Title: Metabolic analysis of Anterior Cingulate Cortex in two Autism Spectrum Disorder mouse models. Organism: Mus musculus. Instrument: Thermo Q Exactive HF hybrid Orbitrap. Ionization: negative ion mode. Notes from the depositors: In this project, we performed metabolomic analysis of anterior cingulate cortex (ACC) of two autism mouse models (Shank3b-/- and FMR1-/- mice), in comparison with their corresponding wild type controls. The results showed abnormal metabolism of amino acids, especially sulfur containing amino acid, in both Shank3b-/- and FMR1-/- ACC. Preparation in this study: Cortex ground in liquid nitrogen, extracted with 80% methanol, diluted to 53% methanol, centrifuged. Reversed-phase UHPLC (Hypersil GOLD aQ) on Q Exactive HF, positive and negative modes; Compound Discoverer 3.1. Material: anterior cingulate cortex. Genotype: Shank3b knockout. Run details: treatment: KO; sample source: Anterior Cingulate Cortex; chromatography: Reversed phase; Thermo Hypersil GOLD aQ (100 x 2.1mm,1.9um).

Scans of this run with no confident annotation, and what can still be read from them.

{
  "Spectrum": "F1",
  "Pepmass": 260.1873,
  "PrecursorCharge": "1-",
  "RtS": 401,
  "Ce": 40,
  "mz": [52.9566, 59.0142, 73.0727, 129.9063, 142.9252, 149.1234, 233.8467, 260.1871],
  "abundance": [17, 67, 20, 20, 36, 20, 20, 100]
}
Tentative composition C13H26NO4-. The spectrum may be mixed.

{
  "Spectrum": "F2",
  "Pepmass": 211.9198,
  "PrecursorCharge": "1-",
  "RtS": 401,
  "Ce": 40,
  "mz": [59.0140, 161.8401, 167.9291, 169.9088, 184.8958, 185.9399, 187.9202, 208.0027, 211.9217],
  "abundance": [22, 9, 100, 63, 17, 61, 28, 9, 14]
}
Likely inorganic or metal-containing ion. Confidence 0.80.

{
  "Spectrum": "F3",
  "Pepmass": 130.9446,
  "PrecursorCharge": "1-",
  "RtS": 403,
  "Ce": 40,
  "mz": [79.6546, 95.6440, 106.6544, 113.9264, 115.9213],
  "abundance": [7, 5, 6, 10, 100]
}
Likely inorganic or metal-containing ion. Confidence 0.80.

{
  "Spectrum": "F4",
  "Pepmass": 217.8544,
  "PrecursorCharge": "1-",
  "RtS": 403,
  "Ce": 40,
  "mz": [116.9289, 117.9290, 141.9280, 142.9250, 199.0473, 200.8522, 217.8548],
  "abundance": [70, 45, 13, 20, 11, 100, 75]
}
Likely inorganic or metal-containing ion. Confidence 0.80.

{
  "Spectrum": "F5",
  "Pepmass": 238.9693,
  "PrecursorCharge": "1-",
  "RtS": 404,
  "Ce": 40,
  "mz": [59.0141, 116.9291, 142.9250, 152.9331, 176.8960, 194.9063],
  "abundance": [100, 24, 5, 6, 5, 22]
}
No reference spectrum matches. Candidate ion formulas, none certain: C6H7O6S2- 0.42.

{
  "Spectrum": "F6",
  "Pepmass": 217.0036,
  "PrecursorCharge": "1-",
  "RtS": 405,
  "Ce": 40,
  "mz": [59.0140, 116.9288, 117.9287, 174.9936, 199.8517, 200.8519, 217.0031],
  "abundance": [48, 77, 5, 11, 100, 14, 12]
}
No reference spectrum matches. Formula: undetermined. The spectrum may be mixed.

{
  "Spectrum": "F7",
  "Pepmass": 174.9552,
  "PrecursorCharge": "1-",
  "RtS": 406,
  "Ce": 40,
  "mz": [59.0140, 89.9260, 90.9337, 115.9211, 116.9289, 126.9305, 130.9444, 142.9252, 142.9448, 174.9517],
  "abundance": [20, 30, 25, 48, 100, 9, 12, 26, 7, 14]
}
Likely inorganic or metal-containing ion. Confidence 0.80. The spectrum may be mixed.

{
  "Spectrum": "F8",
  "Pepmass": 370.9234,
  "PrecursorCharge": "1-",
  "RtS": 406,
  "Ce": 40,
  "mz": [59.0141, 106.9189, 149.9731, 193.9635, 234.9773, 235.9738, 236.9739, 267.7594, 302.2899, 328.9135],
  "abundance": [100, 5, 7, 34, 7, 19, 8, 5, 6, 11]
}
Likely inorganic or metal-containing ion. Confidence 0.80.

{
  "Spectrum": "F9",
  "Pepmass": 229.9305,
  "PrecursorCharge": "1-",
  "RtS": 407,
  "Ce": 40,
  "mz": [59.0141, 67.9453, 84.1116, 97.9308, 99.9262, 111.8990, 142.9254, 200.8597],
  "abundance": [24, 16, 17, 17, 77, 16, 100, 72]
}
Likely inorganic or metal-containing ion. Confidence 0.80. The spectrum may be mixed.

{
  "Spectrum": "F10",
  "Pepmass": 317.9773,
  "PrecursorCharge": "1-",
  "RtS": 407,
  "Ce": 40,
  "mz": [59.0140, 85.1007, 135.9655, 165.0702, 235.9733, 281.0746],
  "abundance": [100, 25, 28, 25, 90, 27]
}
Probably not a sample metabolite as such: salt cluster ion, C6H11NO8PNaK-. A better scan would help confirm this. Confidence 0.93.

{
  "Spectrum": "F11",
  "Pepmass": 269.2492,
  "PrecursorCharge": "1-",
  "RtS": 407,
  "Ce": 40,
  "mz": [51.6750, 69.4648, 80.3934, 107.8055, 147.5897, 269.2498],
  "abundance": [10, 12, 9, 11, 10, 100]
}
Tentative composition C17H33O2-. A better scan would help confirm this.

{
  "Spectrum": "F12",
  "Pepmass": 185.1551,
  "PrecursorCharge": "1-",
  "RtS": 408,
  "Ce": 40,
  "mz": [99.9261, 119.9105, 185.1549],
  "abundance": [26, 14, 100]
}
Composition C11H21O2-; not identified further. A better scan would help confirm this. The spectrum may be mixed.

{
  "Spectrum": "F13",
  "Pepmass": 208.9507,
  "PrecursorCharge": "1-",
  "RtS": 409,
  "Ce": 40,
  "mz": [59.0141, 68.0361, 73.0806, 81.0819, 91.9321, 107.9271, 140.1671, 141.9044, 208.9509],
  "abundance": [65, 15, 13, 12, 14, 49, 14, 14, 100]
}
Likely inorganic or metal-containing ion. Confidence 0.80.

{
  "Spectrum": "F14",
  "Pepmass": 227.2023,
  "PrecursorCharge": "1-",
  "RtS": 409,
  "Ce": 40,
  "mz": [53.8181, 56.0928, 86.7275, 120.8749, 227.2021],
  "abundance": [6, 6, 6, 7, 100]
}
Tentative composition C14H27O2-. A better scan would help confirm this.

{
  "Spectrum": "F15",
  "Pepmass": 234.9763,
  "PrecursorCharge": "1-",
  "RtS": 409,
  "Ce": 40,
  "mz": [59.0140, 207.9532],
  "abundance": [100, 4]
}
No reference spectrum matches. Candidate ion formulas, none certain: C6H4ClN2O6- 0.10.

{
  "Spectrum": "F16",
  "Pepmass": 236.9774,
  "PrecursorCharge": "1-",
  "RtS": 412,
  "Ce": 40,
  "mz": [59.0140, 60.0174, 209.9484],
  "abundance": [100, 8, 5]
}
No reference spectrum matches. Candidate ion formulas, none certain: C7H10BrO4- 0.15. The spectrum may be mixed.

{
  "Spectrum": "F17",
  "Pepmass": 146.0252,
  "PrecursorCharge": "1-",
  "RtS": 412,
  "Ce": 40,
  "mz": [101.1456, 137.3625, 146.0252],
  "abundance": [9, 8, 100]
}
Tentative composition C8H4NO2-. A better scan would help confirm this.

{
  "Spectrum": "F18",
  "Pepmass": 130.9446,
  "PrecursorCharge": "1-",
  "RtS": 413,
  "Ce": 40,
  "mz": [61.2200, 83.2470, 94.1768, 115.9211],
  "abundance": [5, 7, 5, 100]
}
Likely inorganic or metal-containing ion. A better scan would help confirm this. Confidence 0.78.

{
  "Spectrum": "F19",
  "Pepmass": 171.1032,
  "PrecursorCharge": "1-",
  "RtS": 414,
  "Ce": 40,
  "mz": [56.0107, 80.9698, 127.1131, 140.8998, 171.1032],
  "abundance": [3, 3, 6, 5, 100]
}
Composition C9H15O3-; not identified further.

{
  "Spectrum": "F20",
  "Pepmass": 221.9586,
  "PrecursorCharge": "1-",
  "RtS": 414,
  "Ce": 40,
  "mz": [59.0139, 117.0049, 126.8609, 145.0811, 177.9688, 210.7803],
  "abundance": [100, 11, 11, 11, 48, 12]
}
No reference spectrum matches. Formula: undetermined. Losses from the precursor: CO2 to 177.9688.

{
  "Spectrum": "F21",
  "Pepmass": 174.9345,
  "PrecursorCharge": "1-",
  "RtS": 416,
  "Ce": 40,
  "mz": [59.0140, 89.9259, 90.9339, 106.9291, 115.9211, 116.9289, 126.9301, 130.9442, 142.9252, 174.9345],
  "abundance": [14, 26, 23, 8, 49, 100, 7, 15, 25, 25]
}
Likely inorganic or metal-containing ion. Confidence 0.80. The spectrum may be mixed.

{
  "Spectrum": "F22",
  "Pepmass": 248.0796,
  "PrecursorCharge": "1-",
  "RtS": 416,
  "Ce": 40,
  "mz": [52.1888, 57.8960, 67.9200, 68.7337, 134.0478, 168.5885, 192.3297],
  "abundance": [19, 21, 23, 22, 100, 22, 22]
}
Likely formula C10H11N5O3 ([M-H]-, ion C10H10N5O3-). Some main peaks are unassigned, so the spectrum may be mixed.

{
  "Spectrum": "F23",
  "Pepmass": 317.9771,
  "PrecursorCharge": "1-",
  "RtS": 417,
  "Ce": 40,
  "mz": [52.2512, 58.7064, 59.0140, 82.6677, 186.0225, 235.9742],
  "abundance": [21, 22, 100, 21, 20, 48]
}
Probably not a sample metabolite as such: salt cluster ion, C6H11NO8PNaK-. A better scan would help confirm this. Confidence 0.82.

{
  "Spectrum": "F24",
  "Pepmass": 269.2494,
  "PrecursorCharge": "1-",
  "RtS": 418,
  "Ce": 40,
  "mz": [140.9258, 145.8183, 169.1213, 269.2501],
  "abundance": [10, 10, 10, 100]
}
Tentative composition C17H33O2-.

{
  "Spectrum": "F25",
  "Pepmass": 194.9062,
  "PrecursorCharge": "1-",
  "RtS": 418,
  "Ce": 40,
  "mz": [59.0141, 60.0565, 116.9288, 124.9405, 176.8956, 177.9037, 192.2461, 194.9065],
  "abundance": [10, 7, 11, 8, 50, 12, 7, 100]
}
Likely inorganic or metal-containing ion. Confidence 0.80.

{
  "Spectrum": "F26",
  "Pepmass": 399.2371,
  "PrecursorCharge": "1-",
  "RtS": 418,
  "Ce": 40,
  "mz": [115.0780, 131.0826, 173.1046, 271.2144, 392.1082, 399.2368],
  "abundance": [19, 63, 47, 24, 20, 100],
  "label": ["", "C5H11N2O2-", "C6H13N4O2-", "C13H27N4O2- loss of C4H4N2O3", "", "C17H31N6O5- (precursor)"]
}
Likely formula C17H32N6O5 ([M-H]-, ion C17H31N6O5-). A better scan would help confirm this. Confidence 0.90.

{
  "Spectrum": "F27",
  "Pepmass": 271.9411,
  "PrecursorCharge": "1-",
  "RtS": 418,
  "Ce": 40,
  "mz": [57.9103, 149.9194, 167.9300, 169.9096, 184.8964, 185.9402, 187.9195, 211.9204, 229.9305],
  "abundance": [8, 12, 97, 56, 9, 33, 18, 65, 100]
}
Likely inorganic or metal-containing ion. Confidence 0.80.

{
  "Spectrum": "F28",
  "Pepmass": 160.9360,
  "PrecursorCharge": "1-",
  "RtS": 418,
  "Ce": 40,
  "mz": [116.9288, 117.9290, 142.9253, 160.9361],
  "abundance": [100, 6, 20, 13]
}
Likely inorganic or metal-containing ion. Confidence 0.80.

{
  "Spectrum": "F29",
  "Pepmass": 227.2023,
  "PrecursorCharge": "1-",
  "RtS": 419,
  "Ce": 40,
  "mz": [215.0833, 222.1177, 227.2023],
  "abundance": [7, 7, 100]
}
Tentative composition C14H27O2-. A better scan would help confirm this.

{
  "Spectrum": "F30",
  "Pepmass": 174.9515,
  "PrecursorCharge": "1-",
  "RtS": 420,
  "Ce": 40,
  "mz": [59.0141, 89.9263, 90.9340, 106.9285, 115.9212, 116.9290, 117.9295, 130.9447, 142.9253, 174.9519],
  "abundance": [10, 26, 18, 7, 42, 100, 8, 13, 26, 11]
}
Likely inorganic or metal-containing ion. Confidence 0.80. The spectrum may be mixed.
